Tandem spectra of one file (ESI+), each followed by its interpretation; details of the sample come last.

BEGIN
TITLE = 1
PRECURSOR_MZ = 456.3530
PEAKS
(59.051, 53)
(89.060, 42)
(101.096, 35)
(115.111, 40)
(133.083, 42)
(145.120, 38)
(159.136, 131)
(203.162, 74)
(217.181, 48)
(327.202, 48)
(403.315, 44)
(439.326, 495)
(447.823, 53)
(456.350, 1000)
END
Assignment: Low-mass fragments fit 89.060 C4H9O2+. RT = 0.7 min

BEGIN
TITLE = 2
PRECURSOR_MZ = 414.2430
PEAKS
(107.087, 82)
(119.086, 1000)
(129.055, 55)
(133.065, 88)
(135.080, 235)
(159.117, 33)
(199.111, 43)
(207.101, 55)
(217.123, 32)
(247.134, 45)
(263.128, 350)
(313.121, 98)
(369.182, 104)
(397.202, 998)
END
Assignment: Low-mass fragments fit 119.086 C9H11+, 107.087 C8H11+. RT = 0.9 min

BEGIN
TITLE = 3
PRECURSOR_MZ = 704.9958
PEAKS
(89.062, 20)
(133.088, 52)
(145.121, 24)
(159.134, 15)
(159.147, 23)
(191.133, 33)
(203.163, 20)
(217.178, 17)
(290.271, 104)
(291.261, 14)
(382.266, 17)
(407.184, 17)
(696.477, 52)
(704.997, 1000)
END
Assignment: Unassigned. RT = 0.9 min

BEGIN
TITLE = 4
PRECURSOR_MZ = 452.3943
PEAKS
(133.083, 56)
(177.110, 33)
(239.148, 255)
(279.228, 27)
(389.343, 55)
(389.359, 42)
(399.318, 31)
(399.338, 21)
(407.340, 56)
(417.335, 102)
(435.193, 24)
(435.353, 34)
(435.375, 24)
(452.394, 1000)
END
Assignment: Best ion formula, uncertain: C24H54NO6+. RT = 1.8 min

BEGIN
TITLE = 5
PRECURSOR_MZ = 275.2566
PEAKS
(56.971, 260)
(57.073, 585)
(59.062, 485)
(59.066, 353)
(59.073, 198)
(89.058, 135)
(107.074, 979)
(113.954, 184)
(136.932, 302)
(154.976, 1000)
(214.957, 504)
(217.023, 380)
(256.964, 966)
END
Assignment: Best ion formula, uncertain: C16H35O3+. The call may need more than this one scan. RT = 2.0 min

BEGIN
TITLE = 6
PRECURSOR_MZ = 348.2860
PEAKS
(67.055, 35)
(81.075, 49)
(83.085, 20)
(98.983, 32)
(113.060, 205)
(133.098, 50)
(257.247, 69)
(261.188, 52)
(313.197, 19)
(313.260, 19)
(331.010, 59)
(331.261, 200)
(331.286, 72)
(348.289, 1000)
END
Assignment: Losses from the precursor: NH3 to 331.261. Low-mass fragments fit 83.085 C6H11+, 67.055 C5H7+. Candidate ion formulas, none certain: C22H38NO2+, score 0.49. RT = 2.1 min

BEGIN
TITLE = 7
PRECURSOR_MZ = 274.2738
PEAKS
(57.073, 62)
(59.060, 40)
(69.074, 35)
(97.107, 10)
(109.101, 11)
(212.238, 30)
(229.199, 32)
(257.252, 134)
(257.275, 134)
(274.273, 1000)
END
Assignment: Best ion formula, uncertain: C16H36NO2+. RT = 2.3 min

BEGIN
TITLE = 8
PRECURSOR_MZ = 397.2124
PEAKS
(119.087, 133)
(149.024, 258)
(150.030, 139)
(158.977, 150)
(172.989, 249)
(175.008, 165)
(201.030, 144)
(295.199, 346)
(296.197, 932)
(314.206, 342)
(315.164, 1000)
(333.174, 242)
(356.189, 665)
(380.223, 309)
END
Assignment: Low-mass fragments fit 119.087 C9H11+. RT = 2.3 min

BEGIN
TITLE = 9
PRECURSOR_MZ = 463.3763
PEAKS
(165.090, 292) "C10H13O2+"
(191.109, 34)
(203.104, 53)
(205.123, 91) "C13H17O2+"
(233.151, 31)
(289.219, 27)
(345.278, 35)
(403.203, 133)
(403.220, 361)
(427.356, 1000) "C29H47O2+ loss of 2 H2O"
(427.387, 31)
(445.368, 221) "C29H49O3+ loss of H2O"
(446.113, 34)
(463.375, 192) "C29H51O4+ (precursor)"
END
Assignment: C29H51O4+; most likely C29H50O4 as [M+H]+. No structure assigned. Confidence 0.88. RT = 2.7 min.
Candidates for C29H50O4 [M+H]+, with the chance of each: Cc1c(C)c2c(c(C)c1O)CCC(C)(CCCC(C)CCCC(C)(O)CCCC(C)(C)O)O2 (0.46); CC1=C(C)C(=O)C(CCC(C)(O)CCCC(C)CCCC(C)CCCC(C)CO)=C(C)C1=O (0.09); Cc1c(C)c2c(c(C)c1O)CCC(C)(CCCC(C)CC(O)CC(C)CCCC(C)(C)O)O2 (0.05); CC1=C(C)C(=O)C(CCC(C)(O)CCCC(C)CCCC(C)CCCC(C)(C)O)=C(C)C1=O (0.05); Cc1c(C)c2c(c(C)c1O)CC(O)C(C)(CCCC(C)CCCC(C)CCCC(C)CO)O2 (in silico) (0.03); not listed (0.32)

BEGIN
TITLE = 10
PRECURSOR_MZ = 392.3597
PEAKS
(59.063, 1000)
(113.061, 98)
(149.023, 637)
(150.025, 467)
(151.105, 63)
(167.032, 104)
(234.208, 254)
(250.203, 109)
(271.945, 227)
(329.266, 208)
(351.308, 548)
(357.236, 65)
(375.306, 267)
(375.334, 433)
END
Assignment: Losses from the precursor: NH3 to 375.334. Low-mass fragments fit 113.061 C6H9O2+. RT = 3.4 min

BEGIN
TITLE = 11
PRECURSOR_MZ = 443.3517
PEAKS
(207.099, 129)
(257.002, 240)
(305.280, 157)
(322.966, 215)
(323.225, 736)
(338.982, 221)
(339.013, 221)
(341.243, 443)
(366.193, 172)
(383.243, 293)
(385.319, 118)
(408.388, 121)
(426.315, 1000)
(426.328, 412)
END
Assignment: Losses from the precursor: NH3 to 426.328. RT = 3.6 min

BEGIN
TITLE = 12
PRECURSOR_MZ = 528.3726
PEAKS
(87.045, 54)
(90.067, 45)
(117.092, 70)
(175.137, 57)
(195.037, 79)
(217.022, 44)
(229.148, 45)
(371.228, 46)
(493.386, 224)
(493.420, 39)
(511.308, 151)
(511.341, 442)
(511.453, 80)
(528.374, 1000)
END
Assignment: Best ion formula, uncertain: C25H54NO10+. The call may need more than this one scan. RT = 3.8 min

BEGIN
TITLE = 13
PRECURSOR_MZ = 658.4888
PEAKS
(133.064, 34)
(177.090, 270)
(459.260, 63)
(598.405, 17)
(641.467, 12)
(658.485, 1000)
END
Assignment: Candidate ion formulas, none certain: C36H68NO9+, score 0.11. RT = 3.8 min

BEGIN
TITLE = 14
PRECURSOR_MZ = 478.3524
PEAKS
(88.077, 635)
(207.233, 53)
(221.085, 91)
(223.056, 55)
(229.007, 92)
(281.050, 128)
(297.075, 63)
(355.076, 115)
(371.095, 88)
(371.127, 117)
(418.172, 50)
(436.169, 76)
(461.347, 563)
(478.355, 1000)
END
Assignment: Best ion formula, uncertain: C26H49NNaO5+. Another ion of the same compound would help confirm this. RT = 4.2 min

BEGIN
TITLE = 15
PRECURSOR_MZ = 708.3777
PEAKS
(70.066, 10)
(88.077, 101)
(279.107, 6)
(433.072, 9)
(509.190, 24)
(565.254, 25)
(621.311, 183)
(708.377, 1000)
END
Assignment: Low-mass fragments fit 88.077 C4H10NO+, 70.066 C4H8N+. Candidate ion formulas, none certain: C33H58NO15+, score 0.24. RT = 4.8 min

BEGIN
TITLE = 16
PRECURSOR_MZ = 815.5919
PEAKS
(184.073, 149) "C5H15NO4P+"
(185.076, 20)
(756.553, 71) "C42H79NO8P+ loss of C2H5NO"
(757.553, 1000) "C41H78N2O8P+ loss of C3H6O"
END
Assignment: A weak lead: PC 36:4;O, C44H80NO9P, [M+NH4]+. Confidence 0.64. RT = 5.9 min

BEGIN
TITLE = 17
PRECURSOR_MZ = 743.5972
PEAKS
(184.073, 402) "C5H15NO4P+"
(575.498, 9)
(601.516, 24)
(602.522, 192)
(725.606, 9)
(743.604, 1000) "C42H84N2O6P+ (precursor)"
END
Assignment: Likely the lipid SM 37:2;O2 (C42H83N2O6P, [M+H]+). This scan alone may not settle the call. Confidence 0.71. RT = 6.5 min

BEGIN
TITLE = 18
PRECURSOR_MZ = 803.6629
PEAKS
(184.073, 307) "C5H15NO4P+"
(745.596, 21)
(785.658, 7)
(786.597, 233)
(787.603, 25)
(803.659, 1000) "C45H92N2O7P+ (precursor)"
END
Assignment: C45H92N2O7P+; most likely C45H91N2O7P as [M+H]+. No structure assigned. Confidence 0.75. RT = 7.1 min

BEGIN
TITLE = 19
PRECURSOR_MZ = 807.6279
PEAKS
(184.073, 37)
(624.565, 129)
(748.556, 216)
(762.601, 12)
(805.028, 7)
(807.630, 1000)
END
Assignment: Best ion formula, uncertain: C45H89N2NaO6P+. This scan alone may not settle the call. RT = 7.4 min

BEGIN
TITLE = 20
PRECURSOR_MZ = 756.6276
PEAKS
(184.074, 58)
(236.237, 150) "C16H30N+"
(264.268, 135) "C18H34N+"
(546.556, 26)
(558.560, 112) "C38H72NO+ loss of C6H14O7"
(560.572, 21)
(576.568, 434) "C38H74NO2+ loss of C6H12O6"
(594.577, 60)
(613.549, 29)
(614.558, 50)
(615.559, 356) "C37H75O6+ loss of C7H11NO2"
(738.617, 1000)
END
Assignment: Composition C44H86NO8+; not identified further. Confidence 1.00. RT = 7.4 min

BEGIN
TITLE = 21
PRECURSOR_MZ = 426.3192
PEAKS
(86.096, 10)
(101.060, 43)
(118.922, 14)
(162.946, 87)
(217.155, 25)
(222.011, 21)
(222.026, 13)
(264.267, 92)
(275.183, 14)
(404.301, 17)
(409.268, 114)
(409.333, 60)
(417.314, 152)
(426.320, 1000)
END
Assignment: Losses from the precursor: C6H10O5 to 264.267. Low-mass fragments fit 86.096 C5H12N+. RT = 7.8 min

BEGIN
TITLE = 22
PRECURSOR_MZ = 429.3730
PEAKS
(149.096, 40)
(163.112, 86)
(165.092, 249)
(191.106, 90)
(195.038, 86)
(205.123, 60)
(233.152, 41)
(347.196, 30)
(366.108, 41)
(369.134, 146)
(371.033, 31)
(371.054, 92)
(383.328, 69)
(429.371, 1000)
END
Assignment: Best ion formula, uncertain: C29H49O2+. RT = 9.7 min

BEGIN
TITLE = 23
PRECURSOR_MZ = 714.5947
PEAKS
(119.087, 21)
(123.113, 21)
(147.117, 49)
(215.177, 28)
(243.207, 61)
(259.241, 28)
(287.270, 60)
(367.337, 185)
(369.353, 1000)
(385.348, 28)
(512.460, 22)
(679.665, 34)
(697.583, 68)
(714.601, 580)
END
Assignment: Candidate ion formulas, none certain: C40H80N3O7+, score 0.13. RT = 10.1 min

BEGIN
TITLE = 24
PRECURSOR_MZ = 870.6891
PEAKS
(313.274, 136) "C19H37O3+"
(549.487, 1000) "C35H65O4+"
(551.502, 425) "C35H67O4+"
(571.470, 358) "C37H63O4+"
(573.486, 694) "C37H65O4+"
(575.502, 805) "C37H67O4+"
(577.516, 203)
(597.486, 899) "C34H70KO5+"
(599.501, 517) "C39H67O4+"
(601.516, 159) "C39H69O4+"
(603.533, 286) "C39H71O4+"
(625.516, 100) "C36H74KO5+"
(835.715, 87)
(853.725, 681)
END
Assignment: Best ion formula, uncertain: C52H97KNO6+. Another ion of the same compound would help confirm this. Confidence 0.90. RT = 10.2 min

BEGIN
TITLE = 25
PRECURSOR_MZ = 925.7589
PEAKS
(287.237, 100) "C20H31O+"
(577.517, 359) "C37H69O4+"
(578.522, 580)
(603.534, 547) "C39H71O4+"
(604.538, 1000)
(606.552, 116)
(623.500, 112) "C36H72KO5+"
(624.506, 254)
(625.518, 240) "C36H74KO5+"
(626.522, 505)
(627.534, 101) "C41H71O4+"
(628.537, 240)
(652.536, 265)
(908.776, 598)
END
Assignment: Best ion formula, uncertain: C57H106KO6+. RT = 10.5 min

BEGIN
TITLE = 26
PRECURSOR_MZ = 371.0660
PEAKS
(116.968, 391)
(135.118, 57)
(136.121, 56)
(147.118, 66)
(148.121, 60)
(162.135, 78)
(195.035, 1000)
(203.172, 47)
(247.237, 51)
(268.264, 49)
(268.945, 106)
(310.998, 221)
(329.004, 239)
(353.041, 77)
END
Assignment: Losses from the precursor: C6H8O6 to 195.035. Low-mass fragments fit 135.118 C10H15+. RT = 11.1 min

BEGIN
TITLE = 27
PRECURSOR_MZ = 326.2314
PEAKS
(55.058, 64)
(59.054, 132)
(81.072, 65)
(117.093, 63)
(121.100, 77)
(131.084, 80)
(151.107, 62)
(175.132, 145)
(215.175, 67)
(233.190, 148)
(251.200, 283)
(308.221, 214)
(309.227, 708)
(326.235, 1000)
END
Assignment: Best ion formula, uncertain: C18H32NO4+. This scan alone may not settle the call. RT = 11.2 min

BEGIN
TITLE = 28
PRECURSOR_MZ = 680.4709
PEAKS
(439.200, 49) "C26H32O4P+"
(495.265, 194) "C30H40O4P+ loss of C12H27N"
(551.327, 244) "C34H48O4P+ loss of C8H19N"
(607.389, 336) "C38H56O4P+ loss of C4H11N"
(663.451, 1000) "C42H64O4P+ loss of NH3"
(680.477, 142) "C42H67NO4P+ (precursor)"
END
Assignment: [M+NH4]+ of C42H63O4P; probably Tris(2,4-di-tert-butylphenyl)phosphate, CC(C)(C)c1ccc(OP(=O)(Oc2ccc(C(C)(C)C)cc2C(C)(C)C)Oc2ccc(C(C)(C)C)cc2C(C)(C)C)c(C(C)(C)C)c1 or a near isomer. Class: Organic phosphoric acids and derivatives. Confidence 0.78. RT = 11.9 min.
Candidates for C42H63O4P [M+NH4]+, with the chance of each: Tris(2,4-di-tert-butylphenyl)phosphate, CC(C)(C)c1ccc(OP(=O)(Oc2ccc(C(C)(C)C)cc2C(C)(C)C)Oc2ccc(C(C)(C)C)cc2C(C)(C)C)c(C(C)(C)C)c1 (0.41); tris(3,5-ditert-butylphenyl) phosphate, CC(C)(C)c1cc(OP(=O)(Oc2cc(C(C)(C)C)cc(C(C)(C)C)c2)Oc2cc(C(C)(C)C)cc(C(C)(C)C)c2)cc(C(C)(C)C)c1 (0.04); not listed (0.55)

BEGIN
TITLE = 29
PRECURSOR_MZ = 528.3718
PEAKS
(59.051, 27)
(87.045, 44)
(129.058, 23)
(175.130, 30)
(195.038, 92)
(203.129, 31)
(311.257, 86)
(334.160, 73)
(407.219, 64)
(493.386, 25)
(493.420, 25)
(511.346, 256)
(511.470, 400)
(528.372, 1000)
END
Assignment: Best ion formula, uncertain: C25H54NO10+. The call may need more than this one scan. RT = 12.5 min

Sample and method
Source: Homo sapiens
Clinical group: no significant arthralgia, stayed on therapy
Material: serum
Treatment: aromatase inhibitor therapy
Method: positive mode
Time: 3 months
Project: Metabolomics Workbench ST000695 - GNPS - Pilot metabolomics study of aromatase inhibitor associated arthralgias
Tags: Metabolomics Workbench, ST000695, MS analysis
